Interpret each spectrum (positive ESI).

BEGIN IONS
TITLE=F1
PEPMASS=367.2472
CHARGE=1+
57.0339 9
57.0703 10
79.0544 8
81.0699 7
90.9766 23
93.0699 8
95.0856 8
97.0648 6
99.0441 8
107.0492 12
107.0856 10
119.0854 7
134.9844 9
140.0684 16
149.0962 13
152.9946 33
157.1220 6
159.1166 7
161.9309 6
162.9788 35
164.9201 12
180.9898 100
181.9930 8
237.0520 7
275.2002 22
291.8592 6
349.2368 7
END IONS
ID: Ion formula probably C21H35O5+. A better scan would help confirm this. Some main peaks are unassigned, so the spectrum may be mixed. tR 4.2 min.

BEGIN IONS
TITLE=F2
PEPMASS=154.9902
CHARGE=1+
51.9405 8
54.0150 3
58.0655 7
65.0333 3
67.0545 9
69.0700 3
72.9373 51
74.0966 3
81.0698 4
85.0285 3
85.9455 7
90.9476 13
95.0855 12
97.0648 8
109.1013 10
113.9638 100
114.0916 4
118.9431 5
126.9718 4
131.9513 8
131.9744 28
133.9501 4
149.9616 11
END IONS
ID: Likely iron adduct ion: FeC4H7N2O+. tR 4.3 min.

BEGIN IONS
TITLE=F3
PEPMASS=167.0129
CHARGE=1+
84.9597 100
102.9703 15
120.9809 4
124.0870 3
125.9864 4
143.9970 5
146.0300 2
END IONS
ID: Reads as inorganic or metal-containing ion. tR 4.3 min.

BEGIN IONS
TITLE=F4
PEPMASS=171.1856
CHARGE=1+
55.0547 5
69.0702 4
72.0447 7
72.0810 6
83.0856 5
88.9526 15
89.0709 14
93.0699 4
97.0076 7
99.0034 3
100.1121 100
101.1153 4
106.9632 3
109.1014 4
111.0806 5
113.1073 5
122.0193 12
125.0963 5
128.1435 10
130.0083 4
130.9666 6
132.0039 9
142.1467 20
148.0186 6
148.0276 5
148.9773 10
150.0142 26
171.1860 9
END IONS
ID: Ion C10H23N2+, likely [M+H]+ of C10H22N2; structure open. tR 4.3 min.
Peak formulas, by exact mass: 55.0547 C4H7+ | 69.0702 C5H9+ | 72.0810 C4H10N+ | 83.0856 C6H11+ | 100.1121 C6H14N+ | 113.1073 C6H13N2+ | 128.1435 C8H18N+ | 171.1860 C10H23N2+ (precursor)

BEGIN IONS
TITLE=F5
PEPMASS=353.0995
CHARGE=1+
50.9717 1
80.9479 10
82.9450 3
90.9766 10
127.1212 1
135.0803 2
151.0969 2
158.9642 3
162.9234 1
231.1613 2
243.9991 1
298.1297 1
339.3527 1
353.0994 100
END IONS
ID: The ion is C18H18NaO6+. Another ion of the same compound would help confirm this. tR 4.3 min.

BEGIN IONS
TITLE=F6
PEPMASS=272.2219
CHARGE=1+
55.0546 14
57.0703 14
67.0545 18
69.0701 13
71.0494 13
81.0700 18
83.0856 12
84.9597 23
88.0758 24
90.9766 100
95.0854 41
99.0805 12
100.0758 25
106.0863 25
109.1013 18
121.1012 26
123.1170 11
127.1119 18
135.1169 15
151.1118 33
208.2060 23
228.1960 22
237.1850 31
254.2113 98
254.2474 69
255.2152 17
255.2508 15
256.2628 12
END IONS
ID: The ion is C15H30NO3+. tR 4.3 min.
Peak formulas, by exact mass: 55.0546 C4H7+ | 57.0703 C4H9+ | 67.0545 C5H7+ | 69.0701 C5H9+ | 71.0494 C4H7O+ | 81.0700 C6H9+ | 83.0856 C6H11+ | 95.0854 C7H11+ | 99.0805 C6H11O+ | 109.1013 C8H13+ | 121.1012 C9H13+ | 123.1170 C9H15+ | 127.1119 C8H15O+ | 135.1169 C10H15+ | 208.2060 C14H26N+ | 228.1960 C13H26NO2+ | 237.1850 C15H25O2+ | 254.2113 C15H28NO2+

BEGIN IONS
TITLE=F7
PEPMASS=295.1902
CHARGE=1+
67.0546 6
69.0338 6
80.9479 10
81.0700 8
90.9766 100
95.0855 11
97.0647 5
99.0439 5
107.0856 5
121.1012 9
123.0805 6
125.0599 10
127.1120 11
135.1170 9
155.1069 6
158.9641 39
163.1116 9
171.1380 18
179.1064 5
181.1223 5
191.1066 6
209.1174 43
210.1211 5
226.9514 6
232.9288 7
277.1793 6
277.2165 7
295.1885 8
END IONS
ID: Ion formula probably C17H27O4+. Some main peaks are unassigned, so the spectrum may be mixed. tR 4.4 min.

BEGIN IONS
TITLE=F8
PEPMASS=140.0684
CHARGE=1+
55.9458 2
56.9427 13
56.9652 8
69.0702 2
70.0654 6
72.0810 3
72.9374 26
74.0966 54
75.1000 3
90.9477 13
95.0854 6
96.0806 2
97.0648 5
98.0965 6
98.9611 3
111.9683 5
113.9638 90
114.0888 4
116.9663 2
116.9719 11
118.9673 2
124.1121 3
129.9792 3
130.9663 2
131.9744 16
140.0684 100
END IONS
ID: Ion formula probably C5H11NNaO2+. The call may need more than this one scan. Some main peaks are unassigned, so the spectrum may be mixed. tR 4.4 min.

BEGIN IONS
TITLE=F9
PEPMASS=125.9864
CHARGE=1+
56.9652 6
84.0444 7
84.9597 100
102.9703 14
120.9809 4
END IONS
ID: Likely calcium adduct ion: CaC3H4NO2+. tR 4.4 min.

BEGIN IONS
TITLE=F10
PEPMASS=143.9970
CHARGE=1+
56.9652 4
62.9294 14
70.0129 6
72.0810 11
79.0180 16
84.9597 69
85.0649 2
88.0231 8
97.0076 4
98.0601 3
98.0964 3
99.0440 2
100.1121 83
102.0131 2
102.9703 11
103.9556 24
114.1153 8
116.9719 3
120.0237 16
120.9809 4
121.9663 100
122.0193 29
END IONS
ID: Small ions: 79.0180 C5H3O+. Formula: undetermined. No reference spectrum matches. tR 4.4 min.

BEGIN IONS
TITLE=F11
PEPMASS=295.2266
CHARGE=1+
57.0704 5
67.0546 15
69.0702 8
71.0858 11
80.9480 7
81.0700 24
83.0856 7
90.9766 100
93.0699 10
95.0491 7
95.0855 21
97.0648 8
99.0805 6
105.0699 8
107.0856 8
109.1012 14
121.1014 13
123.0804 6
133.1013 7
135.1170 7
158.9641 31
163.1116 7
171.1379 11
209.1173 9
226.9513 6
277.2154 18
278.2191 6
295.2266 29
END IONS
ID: Ion C18H31O3+, likely [M+H]+ of C18H30O3; structure open. tR 4.4 min.
Peak formulas, by exact mass: 57.0704 C4H9+ | 67.0546 C5H7+ | 69.0702 C5H9+ | 71.0858 C5H11+ | 81.0700 C6H9+ | 83.0856 C6H11+ | 93.0699 C7H9+ | 95.0491 C6H7O+ | 95.0855 C7H11+ | 97.0648 C6H9O+ | 99.0805 C6H11O+ | 105.0699 C8H9+ | 107.0856 C8H11+ | 109.1012 C8H13+ | 121.1014 C9H13+ | 123.0804 C8H11O+ | 133.1013 C10H13+ | 135.1170 C10H15+ | 163.1116 C11H15O+ | 171.1379 C10H19O2+ | 209.1173 C12H17O3+ | 277.2154 C18H29O2+ | 295.2266 C18H31O3+ (precursor)

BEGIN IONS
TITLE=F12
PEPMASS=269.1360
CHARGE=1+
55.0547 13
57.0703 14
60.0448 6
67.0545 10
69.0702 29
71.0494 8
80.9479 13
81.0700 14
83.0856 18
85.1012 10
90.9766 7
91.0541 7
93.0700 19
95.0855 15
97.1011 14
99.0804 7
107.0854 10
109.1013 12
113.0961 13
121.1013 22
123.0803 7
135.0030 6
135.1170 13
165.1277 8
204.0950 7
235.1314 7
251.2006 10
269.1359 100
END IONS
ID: Ion formula probably C12H22NaO5+. The call may need more than this one scan. tR 4.5 min.
Peak formulas, by exact mass: 55.0547 C4H7+ | 57.0703 C4H9+ | 67.0545 C5H7+ | 69.0702 C5H9+ | 71.0494 C4H7O+ | 81.0700 C6H9+ | 83.0856 C6H11+ | 85.1012 C6H13+ | 91.0541 C7H7+ | 93.0700 C7H9+ | 95.0855 C7H11+ | 97.1011 C7H13+ | 99.0804 C6H11O+ | 107.0854 C8H11+ | 109.1013 C8H13+ | 113.0961 C7H13O+ | 121.1013 C9H13+ | 123.0803 C8H11O+ | 135.1170 C10H15+ | 165.1277 C11H17O+ | 269.1359 C12H22NaO5+ (precursor)

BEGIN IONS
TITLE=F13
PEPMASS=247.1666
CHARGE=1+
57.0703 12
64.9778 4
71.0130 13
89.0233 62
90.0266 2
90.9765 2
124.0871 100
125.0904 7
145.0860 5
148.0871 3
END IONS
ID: The ion is C14H24NaO2+. Another ion of the same compound would help confirm this. tR 4.5 min.

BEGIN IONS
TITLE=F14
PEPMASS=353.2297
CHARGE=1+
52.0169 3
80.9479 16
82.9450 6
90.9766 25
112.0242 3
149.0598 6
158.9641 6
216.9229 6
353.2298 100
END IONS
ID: Ion formula probably C18H34NaO5+. A better scan would help confirm this. tR 4.5 min.

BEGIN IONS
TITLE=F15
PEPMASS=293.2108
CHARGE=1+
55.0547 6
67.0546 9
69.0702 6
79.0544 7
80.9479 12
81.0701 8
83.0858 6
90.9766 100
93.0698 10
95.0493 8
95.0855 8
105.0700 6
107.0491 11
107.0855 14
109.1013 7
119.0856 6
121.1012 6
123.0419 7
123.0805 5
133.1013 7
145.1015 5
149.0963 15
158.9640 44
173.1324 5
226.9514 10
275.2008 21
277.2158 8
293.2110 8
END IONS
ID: The ion is C18H29O3+. Some main peaks are unassigned, so the spectrum may be mixed. tR 4.5 min.

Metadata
Source: Homo sapiens
MS platform: Q Exactive
Run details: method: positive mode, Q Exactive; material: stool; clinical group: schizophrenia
Project: Schizophrenia and aging study
